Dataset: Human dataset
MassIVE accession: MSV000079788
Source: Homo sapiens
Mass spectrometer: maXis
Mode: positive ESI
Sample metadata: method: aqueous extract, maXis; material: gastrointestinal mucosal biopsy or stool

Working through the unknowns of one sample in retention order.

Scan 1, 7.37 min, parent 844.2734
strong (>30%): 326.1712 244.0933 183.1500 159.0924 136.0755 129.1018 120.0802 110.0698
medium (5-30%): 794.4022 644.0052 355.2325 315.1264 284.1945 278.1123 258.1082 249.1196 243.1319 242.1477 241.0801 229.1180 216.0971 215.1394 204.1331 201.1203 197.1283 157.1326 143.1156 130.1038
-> Unassigned.

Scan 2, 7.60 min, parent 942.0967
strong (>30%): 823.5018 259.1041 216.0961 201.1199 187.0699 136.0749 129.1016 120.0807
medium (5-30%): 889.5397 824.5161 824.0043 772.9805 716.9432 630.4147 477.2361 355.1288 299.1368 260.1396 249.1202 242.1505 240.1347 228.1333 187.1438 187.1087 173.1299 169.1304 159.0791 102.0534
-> By mass alone: 102.0534 C4H8NO2+.

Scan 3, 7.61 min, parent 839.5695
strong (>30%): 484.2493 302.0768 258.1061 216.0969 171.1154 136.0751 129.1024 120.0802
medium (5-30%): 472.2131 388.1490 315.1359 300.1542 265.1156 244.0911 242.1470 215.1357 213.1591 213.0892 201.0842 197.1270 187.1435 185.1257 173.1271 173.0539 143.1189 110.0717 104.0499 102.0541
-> By mass alone: 173.0539 C6H9N2O4+, 143.1189 C7H15N2O+, 104.0499 C7H6N+, 102.0541 C4H8NO2+.

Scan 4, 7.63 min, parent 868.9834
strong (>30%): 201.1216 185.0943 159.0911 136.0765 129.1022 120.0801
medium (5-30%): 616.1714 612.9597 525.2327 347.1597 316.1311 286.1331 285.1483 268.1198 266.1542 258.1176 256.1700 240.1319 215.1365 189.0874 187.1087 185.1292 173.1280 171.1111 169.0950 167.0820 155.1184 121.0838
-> By mass alone: 155.1184 C8H15N2O+, 136.0765 C8H10NO+. Possible markers: 136.0765 (tyrosine immonium).

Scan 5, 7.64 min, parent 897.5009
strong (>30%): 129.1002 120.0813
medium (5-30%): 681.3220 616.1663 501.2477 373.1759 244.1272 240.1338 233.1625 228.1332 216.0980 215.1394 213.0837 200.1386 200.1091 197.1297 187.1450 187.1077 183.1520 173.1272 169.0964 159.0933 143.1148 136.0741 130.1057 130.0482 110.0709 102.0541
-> By mass alone: 102.0541 C4H8NO2+.

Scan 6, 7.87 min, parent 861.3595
strong (>30%): 136.0760 [C8H10NO+] 129.1013 120.0800 110.0701 [C5H8N3+]
medium (5-30%): 791.8904 669.3077 465.1288 390.2026 386.1945 273.1020 260.1063 255.1001 240.1336 [C11H18N3O3+] 215.1345 215.1023 199.1814 [C11H23N2O+] 187.1401 185.1644 [C10H21N2O+] 185.0887 175.0898 [C7H15N2OS+] 174.0574 [C7H12NO2S+] 173.1272 [C8H17N2O2+] 171.1129 [C8H15N2O2+] 169.1334 [C9H17N2O+] 159.0901 [C10H11N2+] 126.0545 [C6H8NO2+] 121.0808 104.0526 [C4H10NS+]
-> Ion formula probably C42H53N8O10S+.

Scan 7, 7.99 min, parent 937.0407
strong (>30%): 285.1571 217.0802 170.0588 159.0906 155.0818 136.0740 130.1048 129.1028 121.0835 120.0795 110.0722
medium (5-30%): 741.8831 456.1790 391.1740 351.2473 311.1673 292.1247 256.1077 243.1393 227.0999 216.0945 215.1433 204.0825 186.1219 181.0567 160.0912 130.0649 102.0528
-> By mass alone: 130.0649 C9H8N+. Possible markers: 130.0649 (indole methylene).

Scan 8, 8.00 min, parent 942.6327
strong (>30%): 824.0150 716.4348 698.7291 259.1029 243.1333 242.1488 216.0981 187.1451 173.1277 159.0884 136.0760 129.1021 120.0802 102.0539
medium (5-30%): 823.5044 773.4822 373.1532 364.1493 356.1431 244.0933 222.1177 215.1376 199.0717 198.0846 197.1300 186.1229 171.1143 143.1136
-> By mass alone: 102.0539 C4H8NO2+.
